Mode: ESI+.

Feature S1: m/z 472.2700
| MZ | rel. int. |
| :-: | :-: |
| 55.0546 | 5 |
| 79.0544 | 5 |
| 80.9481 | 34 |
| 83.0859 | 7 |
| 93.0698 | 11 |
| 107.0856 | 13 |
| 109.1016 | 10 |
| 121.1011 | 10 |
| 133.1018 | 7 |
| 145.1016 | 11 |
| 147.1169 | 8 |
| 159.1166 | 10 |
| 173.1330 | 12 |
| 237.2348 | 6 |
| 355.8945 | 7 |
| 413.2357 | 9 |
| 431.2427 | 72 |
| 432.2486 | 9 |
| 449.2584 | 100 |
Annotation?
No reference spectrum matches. No confident formula. By mass alone: 173.1330 C13H17+, 159.1166 C12H15+, 147.1169 C11H15+, 145.1016 C11H13+, 133.1018 C10H13+, 121.1011 C9H13+, 109.1016 C8H13+, 107.0856 C8H11+, 93.0698 C7H9+, 83.0859 C6H11+. RT 5.2 min.

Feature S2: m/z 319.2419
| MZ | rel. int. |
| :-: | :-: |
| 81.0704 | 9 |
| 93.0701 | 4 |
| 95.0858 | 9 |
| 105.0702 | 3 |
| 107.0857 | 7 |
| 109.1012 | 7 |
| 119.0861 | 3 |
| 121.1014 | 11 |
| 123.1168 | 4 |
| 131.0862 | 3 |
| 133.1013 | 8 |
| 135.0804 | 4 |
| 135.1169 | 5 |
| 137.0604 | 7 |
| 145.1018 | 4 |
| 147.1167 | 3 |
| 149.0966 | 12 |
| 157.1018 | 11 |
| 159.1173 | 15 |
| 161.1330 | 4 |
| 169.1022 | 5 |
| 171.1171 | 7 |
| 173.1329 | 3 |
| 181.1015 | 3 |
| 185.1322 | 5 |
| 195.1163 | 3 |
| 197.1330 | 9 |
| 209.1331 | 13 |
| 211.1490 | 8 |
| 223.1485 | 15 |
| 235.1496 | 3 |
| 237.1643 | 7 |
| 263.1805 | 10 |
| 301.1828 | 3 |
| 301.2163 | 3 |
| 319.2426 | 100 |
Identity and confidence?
Ion formula probably C24H31+. A better scan would help confirm this. RT 5.2 min.
Peak assignments: m/z 81.0704 C6H9+; m/z 93.0701 C7H9+; m/z 95.0858 C7H11+; m/z 105.0702 C8H9+; m/z 107.0857 C8H11+; m/z 109.1012 C8H13+; m/z 119.0861 C9H11+; m/z 121.1014 C9H13+ (loss of C15H18); m/z 123.1168 C9H15+ (loss of C15H16); m/z 131.0862 C10H11+ (loss of C14H20); m/z 133.1013 C10H13+ (loss of C14H18); m/z 135.1169 C10H15+ (loss of C14H16); m/z 145.1018 C11H13+ (loss of C13H18); m/z 147.1167 C11H15+ (loss of C13H16); m/z 157.1018 C12H13+ (loss of C12H18); m/z 159.1173 C12H15+ (loss of C12H16); m/z 161.1330 C12H17+ (loss of C12H14); m/z 169.1022 C13H13+ (loss of C11H18); m/z 171.1171 C13H15+ (loss of C11H16); m/z 173.1329 C13H17+ (loss of C11H14); m/z 181.1015 C14H13+ (loss of C10H18); m/z 185.1322 C14H17+ (loss of C10H14); m/z 195.1163 C15H15+ (loss of C9H16); m/z 197.1330 C15H17+ (loss of C9H14); m/z 209.1331 C16H17+ (loss of C8H14); m/z 211.1490 C16H19+ (loss of C8H12); m/z 223.1485 C17H19+ (loss of C7H12); m/z 237.1643 C18H21+ (loss of C6H10); m/z 263.1805 C20H23+ (loss of C4H8); m/z 319.2426 C24H31+ (precursor)

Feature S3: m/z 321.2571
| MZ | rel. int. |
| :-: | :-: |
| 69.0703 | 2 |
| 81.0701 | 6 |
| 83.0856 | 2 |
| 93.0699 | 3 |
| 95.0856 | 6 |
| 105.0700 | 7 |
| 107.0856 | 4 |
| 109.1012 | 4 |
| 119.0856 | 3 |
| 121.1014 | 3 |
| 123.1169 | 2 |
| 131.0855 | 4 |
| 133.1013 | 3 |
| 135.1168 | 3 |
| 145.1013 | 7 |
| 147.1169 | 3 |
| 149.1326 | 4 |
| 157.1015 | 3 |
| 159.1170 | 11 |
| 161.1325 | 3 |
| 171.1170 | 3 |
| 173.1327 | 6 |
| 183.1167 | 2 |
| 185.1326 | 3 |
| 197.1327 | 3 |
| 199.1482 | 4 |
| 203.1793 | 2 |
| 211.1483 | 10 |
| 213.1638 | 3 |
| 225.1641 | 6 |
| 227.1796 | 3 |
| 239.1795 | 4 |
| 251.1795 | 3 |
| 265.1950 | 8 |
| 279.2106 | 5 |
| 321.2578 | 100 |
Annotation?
Ion formula probably C24H33+. A better scan would help confirm this. RT 5.1 min.
Structure candidates for C24H36O2 [M+H-2H2O]+, most likely first: CC12CCC(O)CC1=CC(O)C1C2CCC2(C)C(C3=CCCC3)CCC12: 26%; CC#CC(C)(O)C1CCC2C3CC=C4CC(O)CCC4(C)C3CCC21C: 5%; CC12CCC(C3=CCCC3)CC1=CC(O)C1C2CCC2(C)C(O)CCC12: 5%; C=CCC1(O)CC2C3CC=C4CC(O)CCC4(C)C3CCC2(C)C1=CC: 3%; none of these: 61%
Peak assignments: m/z 69.0703 C5H9+; m/z 81.0701 C6H9+; m/z 83.0856 C6H11+; m/z 93.0699 C7H9+; m/z 95.0856 C7H11+; m/z 105.0700 C8H9+; m/z 107.0856 C8H11+; m/z 109.1012 C8H13+; m/z 119.0856 C9H11+; m/z 121.1014 C9H13+; m/z 123.1169 C9H15+ (loss of C15H18); m/z 131.0855 C10H11+ (loss of C14H22); m/z 133.1013 C10H13+ (loss of C14H20); m/z 135.1168 C10H15+ (loss of C14H18); m/z 145.1013 C11H13+ (loss of C13H20); m/z 147.1169 C11H15+ (loss of C13H18); m/z 149.1326 C11H17+ (loss of C13H16); m/z 157.1015 C12H13+ (loss of C12H20); m/z 159.1170 C12H15+ (loss of C12H18); m/z 161.1325 C12H17+ (loss of C12H16); m/z 171.1170 C13H15+ (loss of C11H18); m/z 173.1327 C13H17+ (loss of C11H16); m/z 183.1167 C14H15+ (loss of C10H18); m/z 185.1326 C14H17+ (loss of C10H16); m/z 197.1327 C15H17+ (loss of C9H16); m/z 199.1482 C15H19+ (loss of C9H14); m/z 203.1793 C15H23+ (loss of C9H10); m/z 211.1483 C16H19+ (loss of C8H14); m/z 213.1638 C16H21+ (loss of C8H12); m/z 225.1641 C17H21+ (loss of C7H12); m/z 227.1796 C17H23+ (loss of C7H10); m/z 239.1795 C18H23+ (loss of C6H10); m/z 251.1795 C19H23+ (loss of C5H10); m/z 265.1950 C20H25+ (loss of C4H8); m/z 279.2106 C21H27+ (loss of C3H6); m/z 321.2578 C24H33+ (precursor)

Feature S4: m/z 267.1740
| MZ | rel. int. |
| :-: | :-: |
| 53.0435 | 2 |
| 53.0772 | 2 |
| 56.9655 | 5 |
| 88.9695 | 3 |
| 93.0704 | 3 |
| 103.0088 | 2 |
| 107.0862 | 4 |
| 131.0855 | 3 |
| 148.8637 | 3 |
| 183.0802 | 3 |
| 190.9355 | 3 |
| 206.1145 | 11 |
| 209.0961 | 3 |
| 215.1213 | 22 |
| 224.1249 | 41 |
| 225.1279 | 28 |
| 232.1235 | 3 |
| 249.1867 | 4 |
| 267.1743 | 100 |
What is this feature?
Ion formula probably C19H23O+. A better scan would help confirm this. RT 5.3 min.

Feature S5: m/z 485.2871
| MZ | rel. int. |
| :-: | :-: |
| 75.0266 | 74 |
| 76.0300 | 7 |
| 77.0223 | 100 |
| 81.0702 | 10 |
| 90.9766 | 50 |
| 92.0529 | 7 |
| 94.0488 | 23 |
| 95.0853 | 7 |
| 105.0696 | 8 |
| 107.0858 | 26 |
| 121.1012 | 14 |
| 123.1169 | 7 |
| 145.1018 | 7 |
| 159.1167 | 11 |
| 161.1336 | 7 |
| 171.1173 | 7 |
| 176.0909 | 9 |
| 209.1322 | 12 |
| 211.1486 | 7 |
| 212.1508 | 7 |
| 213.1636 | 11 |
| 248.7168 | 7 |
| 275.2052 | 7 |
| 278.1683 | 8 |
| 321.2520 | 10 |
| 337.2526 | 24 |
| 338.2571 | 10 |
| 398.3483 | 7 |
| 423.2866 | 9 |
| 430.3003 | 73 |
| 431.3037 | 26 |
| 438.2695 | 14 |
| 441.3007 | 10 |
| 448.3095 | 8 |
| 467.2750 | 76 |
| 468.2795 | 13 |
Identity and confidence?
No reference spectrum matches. No confident formula. By mass alone: 171.1173 C13H15+, 159.1167 C12H15+, 145.1018 C11H13+, 123.1169 C9H15+, 121.1012 C9H13+, 107.0858 C8H11+, 105.0696 C8H9+, 95.0853 C7H11+, 81.0702 C6H9+. RT 5.1 min.

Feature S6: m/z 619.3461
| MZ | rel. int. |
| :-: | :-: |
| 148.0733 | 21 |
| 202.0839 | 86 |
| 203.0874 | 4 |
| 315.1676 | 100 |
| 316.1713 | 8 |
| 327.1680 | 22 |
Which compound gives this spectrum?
[M+Na]+ of C33H48N4O6, probably Stercobilinogen, CCC1C(=O)NC(Cc2[nH]c(Cc3[nH]c(CC4NC(=O)C(C)C4CC)c(C)c3CCC(=O)O)c(CCC(=O)O)c2C)C1C. RT 5.1 min.
Structure candidates for C33H48N4O6 [M+Na]+, most likely first: Stercobilinogen, CCC1C(=O)NC(Cc2[nH]c(Cc3[nH]c(CC4NC(=O)C(C)C4CC)c(C)c3CCC(=O)O)c(CCC(=O)O)c2C)C1C: 77%; none of these: 23%
Peak assignments: m/z 148.0733 C7H11NNaO+; m/z 202.0839 C10H13NNaO2+

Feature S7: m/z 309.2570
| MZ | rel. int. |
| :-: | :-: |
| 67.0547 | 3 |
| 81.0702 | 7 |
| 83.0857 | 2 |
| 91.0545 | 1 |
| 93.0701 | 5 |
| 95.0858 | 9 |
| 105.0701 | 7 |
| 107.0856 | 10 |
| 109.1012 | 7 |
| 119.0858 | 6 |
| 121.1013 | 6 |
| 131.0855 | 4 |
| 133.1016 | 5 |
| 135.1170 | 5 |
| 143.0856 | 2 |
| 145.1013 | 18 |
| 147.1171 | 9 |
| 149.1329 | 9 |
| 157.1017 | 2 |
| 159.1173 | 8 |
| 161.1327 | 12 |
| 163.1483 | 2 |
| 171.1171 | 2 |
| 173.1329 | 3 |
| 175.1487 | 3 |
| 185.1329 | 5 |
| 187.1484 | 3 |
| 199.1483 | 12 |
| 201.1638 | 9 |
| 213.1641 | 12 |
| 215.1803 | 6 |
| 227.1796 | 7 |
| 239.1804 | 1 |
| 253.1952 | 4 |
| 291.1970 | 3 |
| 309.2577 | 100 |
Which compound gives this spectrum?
Ion formula probably C23H33+. A better scan would help confirm this. RT 5.2 min.
Peak assignments: m/z 67.0547 C5H7+; m/z 81.0702 C6H9+; m/z 83.0857 C6H11+; m/z 91.0545 C7H7+; m/z 93.0701 C7H9+; m/z 95.0858 C7H11+; m/z 105.0701 C8H9+; m/z 107.0856 C8H11+; m/z 109.1012 C8H13+; m/z 119.0858 C9H11+ (loss of C14H22); m/z 121.1013 C9H13+ (loss of C14H20); m/z 131.0855 C10H11+ (loss of C13H22); m/z 133.1016 C10H13+ (loss of C13H20); m/z 135.1170 C10H15+ (loss of C13H18); m/z 143.0856 C11H11+ (loss of C12H22); m/z 145.1013 C11H13+ (loss of C12H20); m/z 147.1171 C11H15+ (loss of C12H18); m/z 149.1329 C11H17+ (loss of C12H16); m/z 157.1017 C12H13+ (loss of C11H20); m/z 159.1173 C12H15+ (loss of C11H18); m/z 161.1327 C12H17+ (loss of C11H16); m/z 163.1483 C12H19+ (loss of C11H14); m/z 171.1171 C13H15+ (loss of C10H18); m/z 173.1329 C13H17+ (loss of C10H16); m/z 175.1487 C13H19+ (loss of C10H14); m/z 185.1329 C14H17+ (loss of C9H16); m/z 187.1484 C14H19+ (loss of C9H14); m/z 199.1483 C15H19+ (loss of C8H14); m/z 201.1638 C15H21+ (loss of C8H12); m/z 213.1641 C16H21+ (loss of C7H12); m/z 215.1803 C16H23+ (loss of C7H10); m/z 227.1796 C17H23+ (loss of C6H10); m/z 239.1804 C18H23+ (loss of C5H10); m/z 253.1952 C19H25+ (loss of C4H8); m/z 309.2577 C23H33+ (precursor)

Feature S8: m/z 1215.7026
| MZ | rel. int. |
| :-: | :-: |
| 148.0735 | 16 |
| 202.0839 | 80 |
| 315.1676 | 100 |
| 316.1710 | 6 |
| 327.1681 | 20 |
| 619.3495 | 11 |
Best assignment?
Ion formula probably C66H96N8NaO12+. Likely class: Tetrapyrroles and derivatives. RT 5.2 min.
Structure candidates for C33H48N4O6 [2M+Na]+, most likely first: Stercobilinogen, CCC1C(=O)NC(Cc2[nH]c(Cc3[nH]c(CC4NC(=O)C(C)C4CC)c(C)c3CCC(=O)O)c(CCC(=O)O)c2C)C1C: 30%; none of these: 70%
Peak assignments: m/z 148.0735 C7H11NNaO+

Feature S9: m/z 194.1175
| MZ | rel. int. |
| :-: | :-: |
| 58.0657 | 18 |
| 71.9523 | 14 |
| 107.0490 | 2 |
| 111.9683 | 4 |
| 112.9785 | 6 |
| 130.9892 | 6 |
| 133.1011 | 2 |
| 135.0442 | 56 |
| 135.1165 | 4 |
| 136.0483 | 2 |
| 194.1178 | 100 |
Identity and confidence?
Ion C11H16NO2+, likely [M]+ of C11H16NO2; structure open. RT 5.3 min.
Structure candidates for C11H16NO2 [M]+, most likely first: (4-carboxyphenyl)methyl-trimethylazanium, C[N+](C)(C)Cc1ccc(C(=O)O)cc1: 48%; (3-carboxyphenyl)methyl-trimethylazanium, C[N+](C)(C)Cc1cccc(C(=O)O)c1: 3%; none of these: 49%
Peak assignments: m/z 58.0657 C3H8N+ (loss of C8H8O2); m/z 135.0442 C8H7O2+ (loss of C3H9N); m/z 135.1165 C10H15+ (loss of CHNO2); m/z 194.1178 C11H16NO2+ (precursor)

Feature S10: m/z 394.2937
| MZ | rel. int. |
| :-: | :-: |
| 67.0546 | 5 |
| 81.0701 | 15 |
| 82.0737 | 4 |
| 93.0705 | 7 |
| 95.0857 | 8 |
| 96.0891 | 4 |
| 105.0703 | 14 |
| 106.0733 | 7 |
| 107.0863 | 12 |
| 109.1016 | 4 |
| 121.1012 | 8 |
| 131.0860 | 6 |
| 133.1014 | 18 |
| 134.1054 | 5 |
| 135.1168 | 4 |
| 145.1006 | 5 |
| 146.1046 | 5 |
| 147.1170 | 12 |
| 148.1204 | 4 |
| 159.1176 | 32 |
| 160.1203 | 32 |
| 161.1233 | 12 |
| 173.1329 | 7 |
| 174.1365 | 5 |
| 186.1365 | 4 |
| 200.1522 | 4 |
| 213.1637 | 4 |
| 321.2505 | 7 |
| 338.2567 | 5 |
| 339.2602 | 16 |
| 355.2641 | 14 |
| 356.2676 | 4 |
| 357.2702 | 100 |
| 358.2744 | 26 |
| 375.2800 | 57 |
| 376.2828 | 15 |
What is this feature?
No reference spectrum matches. No confident formula. By mass alone: 173.1329 C13H17+, 159.1176 C12H15+, 147.1170 C11H15+, 133.1014 C10H13+, 131.0860 C10H11+, 121.1012 C9H13+, 107.0863 C8H11+, 105.0703 C8H9+, 95.0857 C7H11+, 93.0705 C7H9+, 81.0701 C6H9+, 67.0546 C5H7+. RT 5.3 min.

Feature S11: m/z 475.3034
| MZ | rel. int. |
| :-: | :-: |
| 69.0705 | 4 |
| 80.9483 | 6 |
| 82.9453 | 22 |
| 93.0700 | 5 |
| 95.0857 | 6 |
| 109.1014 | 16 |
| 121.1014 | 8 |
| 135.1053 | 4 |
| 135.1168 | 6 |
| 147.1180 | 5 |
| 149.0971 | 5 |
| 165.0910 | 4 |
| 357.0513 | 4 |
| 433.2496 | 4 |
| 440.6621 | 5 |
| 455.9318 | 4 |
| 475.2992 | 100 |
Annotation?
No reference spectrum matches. No confident formula. By mass alone: 135.1168 C10H15+, 121.1014 C9H13+, 109.1014 C8H13+, 95.0857 C7H11+, 93.0700 C7H9+, 69.0705 C5H9+. RT 5.3 min.

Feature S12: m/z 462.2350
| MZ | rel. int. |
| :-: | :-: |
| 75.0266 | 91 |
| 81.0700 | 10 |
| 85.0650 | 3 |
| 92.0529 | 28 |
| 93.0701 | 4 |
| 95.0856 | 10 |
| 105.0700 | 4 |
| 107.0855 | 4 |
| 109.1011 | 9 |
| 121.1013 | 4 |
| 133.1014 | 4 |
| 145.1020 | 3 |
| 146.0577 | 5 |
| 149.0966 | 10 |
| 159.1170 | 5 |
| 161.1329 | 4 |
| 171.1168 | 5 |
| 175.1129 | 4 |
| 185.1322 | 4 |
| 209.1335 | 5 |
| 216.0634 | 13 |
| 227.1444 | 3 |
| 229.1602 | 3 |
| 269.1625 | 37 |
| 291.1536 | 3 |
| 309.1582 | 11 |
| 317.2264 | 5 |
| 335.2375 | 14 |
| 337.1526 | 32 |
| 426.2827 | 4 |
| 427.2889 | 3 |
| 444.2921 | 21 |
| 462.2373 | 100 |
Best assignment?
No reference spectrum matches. No confident formula. By mass alone: 171.1168 C13H15+, 159.1170 C12H15+, 149.0966 C10H13O+, 109.1011 C8H13+, 95.0856 C7H11+, 81.0700 C6H9+. RT 5.1 min.

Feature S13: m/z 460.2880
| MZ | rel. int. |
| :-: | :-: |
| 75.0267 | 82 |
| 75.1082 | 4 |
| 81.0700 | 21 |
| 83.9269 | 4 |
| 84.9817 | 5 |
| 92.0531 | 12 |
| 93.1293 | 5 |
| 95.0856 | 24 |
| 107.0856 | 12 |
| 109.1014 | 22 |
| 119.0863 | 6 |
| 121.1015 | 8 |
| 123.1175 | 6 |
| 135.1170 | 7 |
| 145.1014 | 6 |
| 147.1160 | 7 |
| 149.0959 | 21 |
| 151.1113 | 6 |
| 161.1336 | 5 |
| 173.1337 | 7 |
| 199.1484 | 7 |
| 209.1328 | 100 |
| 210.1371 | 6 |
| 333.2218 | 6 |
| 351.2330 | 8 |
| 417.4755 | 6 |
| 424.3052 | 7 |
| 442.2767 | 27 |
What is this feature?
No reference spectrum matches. Ranked ion formulas (unconfirmed): C27H42NO3S+ (87% of fragment height). Under C27H42NO3S+: main product ions: 442.2767 C27H40NO2S+, 351.2330 C24H31O2+, 333.2218 C24H29O+, 209.1328 C16H17+, 199.1484 C15H19+, 173.1337 C13H17+, 161.1336 C12H17+, 151.1113 C10H15O+, 149.0959 C10H13O+, 145.1014 C11H13+, 135.1170 C10H15+, 123.1175 C9H15+, 121.1015 C9H13+, 119.0863 C9H11+, 109.1014 C8H13+, 107.0856 C8H11+, 95.0856 C7H11+, 92.0531 C3H10NS+, 81.0700 C6H9+, 75.0267 C3H7S+. RT 5.3 min.

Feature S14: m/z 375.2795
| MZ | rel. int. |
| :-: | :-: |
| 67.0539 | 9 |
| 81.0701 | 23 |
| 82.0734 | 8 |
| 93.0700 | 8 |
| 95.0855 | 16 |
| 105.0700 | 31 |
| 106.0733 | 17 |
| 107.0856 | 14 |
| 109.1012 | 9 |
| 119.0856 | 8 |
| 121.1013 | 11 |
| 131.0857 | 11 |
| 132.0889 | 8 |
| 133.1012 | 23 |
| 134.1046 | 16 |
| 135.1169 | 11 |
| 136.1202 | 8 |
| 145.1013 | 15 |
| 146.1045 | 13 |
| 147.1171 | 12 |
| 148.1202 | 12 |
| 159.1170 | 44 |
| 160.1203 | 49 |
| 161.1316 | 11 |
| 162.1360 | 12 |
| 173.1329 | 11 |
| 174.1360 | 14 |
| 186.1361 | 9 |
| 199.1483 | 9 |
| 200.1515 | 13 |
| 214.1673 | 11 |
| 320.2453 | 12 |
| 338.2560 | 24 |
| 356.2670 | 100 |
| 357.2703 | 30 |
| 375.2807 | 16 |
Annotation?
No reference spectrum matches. No confident formula. By mass alone: 173.1329 C13H17+, 159.1170 C12H15+, 147.1171 C11H15+, 145.1013 C11H13+, 135.1169 C10H15+, 133.1012 C10H13+, 131.0857 C10H11+, 121.1013 C9H13+, 119.0856 C9H11+, 109.1012 C8H13+, 107.0856 C8H11+, 105.0700 C8H9+, 95.0855 C7H11+, 93.0700 C7H9+, 81.0701 C6H9+, 67.0539 C5H7+. RT 5.3 min.

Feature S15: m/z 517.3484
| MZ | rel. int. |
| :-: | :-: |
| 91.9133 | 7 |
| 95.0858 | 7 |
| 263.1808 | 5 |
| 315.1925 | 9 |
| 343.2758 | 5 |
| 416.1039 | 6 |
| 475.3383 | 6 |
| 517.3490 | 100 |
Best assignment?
Ion C26H49N2O8+, likely [M+H]+ of C26H48N2O8; structure open. A better scan would help confirm this. RT 5.3 min.
Structure candidates for C26H48N2O8 [M+H]+, most likely first: CCCCOC(=O)CN(CCN(CC(=O)OCCCC)CC(=O)OCCCC)CC(=O)OCCCC: 34%; none of these: 66%
Peak assignments: m/z 95.0858 C7H11+; m/z 263.1808 C20H23+; m/z 315.1925 C15H27N2O5+; m/z 475.3383 C24H47N2O7+ (loss of C2H2O); m/z 517.3490 C26H49N2O8+ (precursor)

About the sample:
Organism: Rattus norvegicus
Instrument: Q Exactive
Preparation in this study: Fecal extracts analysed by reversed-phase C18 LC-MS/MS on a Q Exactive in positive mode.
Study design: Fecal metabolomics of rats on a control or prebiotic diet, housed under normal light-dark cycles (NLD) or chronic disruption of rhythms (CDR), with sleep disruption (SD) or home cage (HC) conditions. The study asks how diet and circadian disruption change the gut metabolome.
Sample metadata: treatment: prebiotic diet; material: feces; setting: normal light-dark cycle
Project: ONR Primary - Rat - fecal
